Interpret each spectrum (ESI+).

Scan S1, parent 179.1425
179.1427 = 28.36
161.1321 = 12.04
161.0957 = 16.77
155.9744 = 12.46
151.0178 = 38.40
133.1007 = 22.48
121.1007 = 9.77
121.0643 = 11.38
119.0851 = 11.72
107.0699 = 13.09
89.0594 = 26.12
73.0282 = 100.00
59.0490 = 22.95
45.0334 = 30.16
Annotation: Ion C12H19O+, likely [M+H]+ of C12H18O; structure open. Eluted at 1390 s.

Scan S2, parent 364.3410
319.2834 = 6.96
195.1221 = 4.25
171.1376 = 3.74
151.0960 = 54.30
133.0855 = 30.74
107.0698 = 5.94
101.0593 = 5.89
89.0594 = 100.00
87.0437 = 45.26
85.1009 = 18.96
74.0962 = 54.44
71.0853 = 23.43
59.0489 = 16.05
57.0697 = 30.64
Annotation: Tentative composition C20H46NO4+. Eluted at 1391 s.

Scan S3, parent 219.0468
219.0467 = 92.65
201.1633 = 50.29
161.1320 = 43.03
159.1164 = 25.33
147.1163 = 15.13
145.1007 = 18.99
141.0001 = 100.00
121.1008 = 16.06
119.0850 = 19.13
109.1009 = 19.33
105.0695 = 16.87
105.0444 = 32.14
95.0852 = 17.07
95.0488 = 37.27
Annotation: Peaks explained: 141.0001 C6H5O2S+, 119.0850 C9H11+, 105.0695 C8H9+, 95.0488 C6H7O+. Best structure, with high confidence: Diphenylsulfone, O=S(=O)(c1ccccc1)c1ccccc1 (C12H10O2S, [M+H]+). Eluted at 1391 s.

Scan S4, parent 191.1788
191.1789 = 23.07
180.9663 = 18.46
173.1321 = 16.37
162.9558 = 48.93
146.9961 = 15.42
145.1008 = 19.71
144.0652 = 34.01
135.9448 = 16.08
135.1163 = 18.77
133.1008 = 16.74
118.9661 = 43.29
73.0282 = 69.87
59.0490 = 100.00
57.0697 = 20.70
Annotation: Tentative composition C14H23+. This spectrum alone may not be enough to confirm it. Much of the strong signal is not assigned to this ion. Eluted at 1391 s.

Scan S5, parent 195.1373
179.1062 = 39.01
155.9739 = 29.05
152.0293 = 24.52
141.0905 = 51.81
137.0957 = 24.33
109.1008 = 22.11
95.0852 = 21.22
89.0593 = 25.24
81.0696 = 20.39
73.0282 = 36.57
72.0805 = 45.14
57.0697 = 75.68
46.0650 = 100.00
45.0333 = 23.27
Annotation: Main product ions: 179.1062 C11H15O2+, 141.0905 C8H13O2+, 57.0697 C4H9+. Ion C12H19O2+, likely [M+H]+ of C12H18O2; structure open. Eluted at 1391 s.

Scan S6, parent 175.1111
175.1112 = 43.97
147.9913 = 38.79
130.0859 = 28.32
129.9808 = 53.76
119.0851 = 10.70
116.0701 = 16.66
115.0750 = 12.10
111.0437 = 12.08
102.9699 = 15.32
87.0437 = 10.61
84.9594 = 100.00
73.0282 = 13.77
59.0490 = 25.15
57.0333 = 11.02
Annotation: Tentative composition C12H15O+. May be an in-source fragment. Much of the strong signal is not assigned to this ion. Eluted at 1391 s.

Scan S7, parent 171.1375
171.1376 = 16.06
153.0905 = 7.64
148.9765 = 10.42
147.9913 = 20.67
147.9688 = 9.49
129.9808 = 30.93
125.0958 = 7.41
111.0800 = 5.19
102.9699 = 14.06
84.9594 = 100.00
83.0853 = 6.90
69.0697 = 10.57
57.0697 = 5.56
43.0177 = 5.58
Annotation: Ion C10H19O2+, likely [M+H]+ of C10H18O2; structure open. Much of the strong signal is not assigned to this ion. Eluted at 1391 s.

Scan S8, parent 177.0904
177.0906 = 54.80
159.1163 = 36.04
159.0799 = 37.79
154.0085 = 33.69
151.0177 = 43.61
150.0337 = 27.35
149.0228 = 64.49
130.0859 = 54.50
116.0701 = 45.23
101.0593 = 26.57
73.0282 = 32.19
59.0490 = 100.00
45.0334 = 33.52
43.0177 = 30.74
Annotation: Ion C11H13O2+, likely [M+H]+ of C11H12O2; structure open. Eluted at 1391 s.

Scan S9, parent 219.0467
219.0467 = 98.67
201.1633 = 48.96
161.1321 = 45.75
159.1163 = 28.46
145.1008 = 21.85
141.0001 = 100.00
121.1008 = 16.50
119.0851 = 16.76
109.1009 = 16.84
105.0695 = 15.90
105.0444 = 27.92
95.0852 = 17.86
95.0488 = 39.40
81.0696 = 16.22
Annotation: Fragment formulas: 141.0001 C6H5O2S+, 119.0851 C9H11+, 95.0488 C6H7O+. Best structure, with high confidence: Diphenylsulfone, O=S(=O)(c1ccccc1)c1ccccc1 (C12H10O2S, [M+H]+). Eluted at 1392 s.

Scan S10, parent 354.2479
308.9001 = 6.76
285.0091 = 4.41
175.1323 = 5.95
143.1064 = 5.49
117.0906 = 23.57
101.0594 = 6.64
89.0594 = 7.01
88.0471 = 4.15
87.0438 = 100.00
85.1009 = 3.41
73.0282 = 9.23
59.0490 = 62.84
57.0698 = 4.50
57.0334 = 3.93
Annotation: Ion C16H36NO7+, likely [M+NH4]+ of C16H32O7; structure open. Eluted at 1392 s.

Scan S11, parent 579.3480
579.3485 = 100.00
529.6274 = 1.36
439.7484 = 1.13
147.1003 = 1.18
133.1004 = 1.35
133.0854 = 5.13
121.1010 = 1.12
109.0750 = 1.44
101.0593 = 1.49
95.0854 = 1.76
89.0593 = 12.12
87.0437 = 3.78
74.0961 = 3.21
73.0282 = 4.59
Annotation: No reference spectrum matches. No formula scored well. By mass alone: 133.1004 C10H13+, 133.0854 C6H13O3+, 101.0593 C5H9O2+, 95.0854 C7H11+, 89.0593 C4H9O2+, 87.0437 C4H7O2+, 74.0961 C4H12N+, 73.0282 C3H5O2+. Eluted at 1392 s.

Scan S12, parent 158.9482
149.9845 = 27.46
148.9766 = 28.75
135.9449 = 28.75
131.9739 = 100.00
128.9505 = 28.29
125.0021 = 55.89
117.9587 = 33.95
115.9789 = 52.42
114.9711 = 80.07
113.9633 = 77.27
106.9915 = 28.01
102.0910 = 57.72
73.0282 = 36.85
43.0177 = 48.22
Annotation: Likely iron adduct ion: FeC2H3N2O3+. Eluted at 1392 s.

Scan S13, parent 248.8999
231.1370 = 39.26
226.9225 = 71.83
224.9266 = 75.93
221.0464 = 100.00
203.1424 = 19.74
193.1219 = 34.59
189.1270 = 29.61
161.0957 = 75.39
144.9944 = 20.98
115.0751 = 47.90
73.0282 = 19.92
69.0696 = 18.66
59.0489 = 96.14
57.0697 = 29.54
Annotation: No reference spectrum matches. No formula scored well. Eluted at 1392 s.

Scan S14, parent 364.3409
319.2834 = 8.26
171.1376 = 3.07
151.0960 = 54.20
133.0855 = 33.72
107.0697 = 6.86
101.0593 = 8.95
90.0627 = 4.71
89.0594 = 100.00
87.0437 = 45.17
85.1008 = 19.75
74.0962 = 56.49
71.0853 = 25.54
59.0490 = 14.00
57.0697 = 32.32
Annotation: Tentative composition C20H46NO4+. Eluted at 1392 s.

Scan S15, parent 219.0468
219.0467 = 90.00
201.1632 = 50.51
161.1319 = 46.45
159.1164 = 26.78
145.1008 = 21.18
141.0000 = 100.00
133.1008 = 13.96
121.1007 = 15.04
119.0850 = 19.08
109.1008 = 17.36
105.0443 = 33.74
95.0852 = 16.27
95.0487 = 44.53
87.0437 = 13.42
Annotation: Best structure, with high confidence: Diphenylsulfone, O=S(=O)(c1ccccc1)c1ccccc1 (C12H10O2S, [M+H]+). Eluted at 1392 s.

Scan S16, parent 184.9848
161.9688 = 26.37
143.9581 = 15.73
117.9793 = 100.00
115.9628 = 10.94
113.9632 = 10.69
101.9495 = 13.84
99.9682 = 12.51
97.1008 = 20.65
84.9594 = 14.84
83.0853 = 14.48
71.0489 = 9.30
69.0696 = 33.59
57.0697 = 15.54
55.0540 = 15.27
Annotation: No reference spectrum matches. No formula scored well. Eluted at 1393 s.

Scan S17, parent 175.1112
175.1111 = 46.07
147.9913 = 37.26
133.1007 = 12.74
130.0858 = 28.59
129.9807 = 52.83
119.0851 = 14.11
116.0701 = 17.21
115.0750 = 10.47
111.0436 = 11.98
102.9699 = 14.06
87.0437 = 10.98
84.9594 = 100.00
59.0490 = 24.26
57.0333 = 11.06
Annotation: Composition C12H15O+; not identified further. May be an in-source fragment. Much of the strong signal is not assigned to this ion. Eluted at 1393 s.

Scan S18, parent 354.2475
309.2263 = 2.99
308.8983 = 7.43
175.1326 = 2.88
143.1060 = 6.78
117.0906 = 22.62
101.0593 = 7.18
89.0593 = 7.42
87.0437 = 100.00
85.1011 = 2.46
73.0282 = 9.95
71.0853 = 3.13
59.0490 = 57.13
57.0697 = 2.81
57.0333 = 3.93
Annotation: Assigned ions: 117.0906 C6H13O2+, 101.0593 C5H9O2+, 89.0593 C4H9O2+, 87.0437 C4H7O2+, 73.0282 C3H5O2+, 59.0490 C3H7O+. Ion C16H36NO7+, likely [M+NH4]+ of C16H32O7; structure open. Eluted at 1393 s.

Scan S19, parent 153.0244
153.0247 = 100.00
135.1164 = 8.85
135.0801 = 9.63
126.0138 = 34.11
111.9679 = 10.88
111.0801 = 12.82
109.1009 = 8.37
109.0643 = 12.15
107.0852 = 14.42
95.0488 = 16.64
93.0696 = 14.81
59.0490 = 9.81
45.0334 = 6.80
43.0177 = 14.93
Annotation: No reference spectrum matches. No formula scored well. Mass differences fit HCN to 126.0138. Eluted at 1393 s.

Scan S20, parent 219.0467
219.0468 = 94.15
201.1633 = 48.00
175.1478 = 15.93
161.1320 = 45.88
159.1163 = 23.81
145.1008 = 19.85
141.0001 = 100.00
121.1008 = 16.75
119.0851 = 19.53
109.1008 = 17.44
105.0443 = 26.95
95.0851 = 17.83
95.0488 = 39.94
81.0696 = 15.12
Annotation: Assigned ions: 141.0001 C6H5O2S+, 119.0851 C9H11+, 95.0488 C6H7O+. Best structure, with high confidence: Diphenylsulfone, O=S(=O)(c1ccccc1)c1ccccc1 (C12H10O2S, [M+H]+). Eluted at 1393 s.

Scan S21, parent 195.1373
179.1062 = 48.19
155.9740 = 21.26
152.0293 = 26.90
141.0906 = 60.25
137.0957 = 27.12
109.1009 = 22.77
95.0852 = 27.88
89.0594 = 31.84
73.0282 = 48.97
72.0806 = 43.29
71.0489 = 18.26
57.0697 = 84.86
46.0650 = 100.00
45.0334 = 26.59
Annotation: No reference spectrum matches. No formula scored well. By mass alone: 141.0906 C8H13O2+, 137.0957 C9H13O+, 95.0852 C7H11+, 89.0594 C4H9O2+, 73.0282 C3H5O2+, 72.0806 C4H10N+, 57.0697 C4H9+, 46.0650 C2H8N+. Eluted at 1394 s.

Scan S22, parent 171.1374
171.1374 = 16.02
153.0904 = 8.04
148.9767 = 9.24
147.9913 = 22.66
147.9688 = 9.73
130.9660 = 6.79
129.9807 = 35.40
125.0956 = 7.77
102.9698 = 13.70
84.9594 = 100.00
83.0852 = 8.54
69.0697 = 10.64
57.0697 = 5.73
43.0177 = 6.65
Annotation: Ion C10H19O2+, likely [M+H]+ of C10H18O2; structure open. Much of the strong signal is not assigned to this ion. Eluted at 1394 s.

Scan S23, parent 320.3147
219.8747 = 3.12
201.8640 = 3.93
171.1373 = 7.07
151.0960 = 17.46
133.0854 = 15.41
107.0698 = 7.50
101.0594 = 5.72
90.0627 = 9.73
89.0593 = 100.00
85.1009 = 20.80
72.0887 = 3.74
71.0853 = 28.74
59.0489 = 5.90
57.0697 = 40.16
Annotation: Tentative composition C18H42NO3+. Eluted at 1394 s.
Structure candidates for C18H38O3 [M+NH4]+, most likely first: 0.23 2-(2-tetradecoxyethoxy)ethanol, CCCCCCCCCCCCCCOCCOCCO | 0.77 not listed

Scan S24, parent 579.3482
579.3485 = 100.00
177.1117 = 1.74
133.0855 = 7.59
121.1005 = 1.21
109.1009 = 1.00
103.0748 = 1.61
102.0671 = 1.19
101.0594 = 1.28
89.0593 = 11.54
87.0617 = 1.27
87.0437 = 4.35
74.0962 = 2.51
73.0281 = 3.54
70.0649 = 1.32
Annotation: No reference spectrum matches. No formula scored well. By mass alone: 133.0855 C6H13O3+, 103.0748 C5H11O2+, 101.0594 C5H9O2+, 89.0593 C4H9O2+, 87.0437 C4H7O2+, 74.0962 C4H12N+, 73.0281 C3H5O2+, 70.0649 C4H8N+. Eluted at 1394 s.

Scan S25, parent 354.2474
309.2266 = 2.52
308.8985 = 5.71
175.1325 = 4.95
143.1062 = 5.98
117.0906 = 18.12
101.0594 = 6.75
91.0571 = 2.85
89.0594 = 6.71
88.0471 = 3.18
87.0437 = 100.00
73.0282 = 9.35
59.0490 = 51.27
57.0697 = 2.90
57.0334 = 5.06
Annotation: Ion C16H36NO7+, likely [M+NH4]+ of C16H32O7; structure open. Eluted at 1394 s.

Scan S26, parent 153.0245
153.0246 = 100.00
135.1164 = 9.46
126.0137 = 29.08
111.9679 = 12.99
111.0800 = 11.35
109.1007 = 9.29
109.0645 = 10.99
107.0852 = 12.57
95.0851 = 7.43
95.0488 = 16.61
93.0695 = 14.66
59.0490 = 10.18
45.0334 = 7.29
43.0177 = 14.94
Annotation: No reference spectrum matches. No formula scored well. Mass differences fit HCN to 126.0137. Eluted at 1394 s.

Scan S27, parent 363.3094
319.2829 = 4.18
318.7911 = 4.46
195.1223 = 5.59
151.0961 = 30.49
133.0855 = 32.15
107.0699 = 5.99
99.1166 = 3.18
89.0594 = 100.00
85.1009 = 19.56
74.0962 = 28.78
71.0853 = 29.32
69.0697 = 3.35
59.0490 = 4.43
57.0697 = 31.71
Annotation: Peaks explained: 151.0961 C6H15O4+, 71.0853 C5H11+, 57.0697 C4H9+. [M+H]+ of C20H42O5; a weak lead is 2-[2-[2-[2-(5-methylundecoxy)ethoxy]ethoxy]ethoxy]ethanol, CCCCCCC(C)CCCCOCCOCCOCCOCCO or something close to it. Class: Organooxygen compounds. Eluted at 1395 s.
Structure candidates for C20H42O5 [M+H]+, most likely first: 0.30 3,6,9,12-Tetraoxatetracosan-1-ol, CCCCCCCCCCCCOCCOCCOCCOCCO | 0.07 2-[2-[2-[2-(3-methylundecoxy)ethoxy]ethoxy]ethoxy]ethanol, CCCCCCCCC(C)CCOCCOCCOCCOCCO | 0.06 2-[2-[2-[2-(5-methylundecoxy)ethoxy]ethoxy]ethoxy]ethanol, CCCCCCC(C)CCCCOCCOCCOCCOCCO | 0.03 2-[2-[2-[2-(4-methylundecoxy)ethoxy]ethoxy]ethoxy]ethanol, CCCCCCCC(C)CCCOCCOCCOCCOCCO | 0.54 not listed

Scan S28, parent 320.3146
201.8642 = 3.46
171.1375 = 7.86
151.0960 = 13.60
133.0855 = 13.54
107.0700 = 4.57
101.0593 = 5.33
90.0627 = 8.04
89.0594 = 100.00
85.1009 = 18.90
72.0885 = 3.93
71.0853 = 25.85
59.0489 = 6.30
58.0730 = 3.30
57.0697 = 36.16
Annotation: Tentative composition C18H42NO3+. Eluted at 1395 s.
Structure candidates for C18H38O3 [M+NH4]+, most likely first: 0.23 2-(2-tetradecoxyethoxy)ethanol, CCCCCCCCCCCCCCOCCOCCO | 0.77 not listed

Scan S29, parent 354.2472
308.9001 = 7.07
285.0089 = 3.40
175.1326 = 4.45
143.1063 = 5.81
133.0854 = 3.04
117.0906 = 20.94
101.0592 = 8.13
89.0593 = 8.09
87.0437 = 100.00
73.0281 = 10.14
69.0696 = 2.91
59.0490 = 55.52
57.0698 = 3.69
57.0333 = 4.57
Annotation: Fragments: 117.0906 C6H13O2+, 87.0437 C4H7O2+, 73.0281 C3H5O2+, 59.0490 C3H7O+. Ion C16H36NO7+, likely [M+NH4]+ of C16H32O7; structure open. Eluted at 1395 s.

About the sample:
Organism or sample type: Archangium primigenium
Acquired on: Orbitrap Fusion
Method: Orbitrap Fusion
Title: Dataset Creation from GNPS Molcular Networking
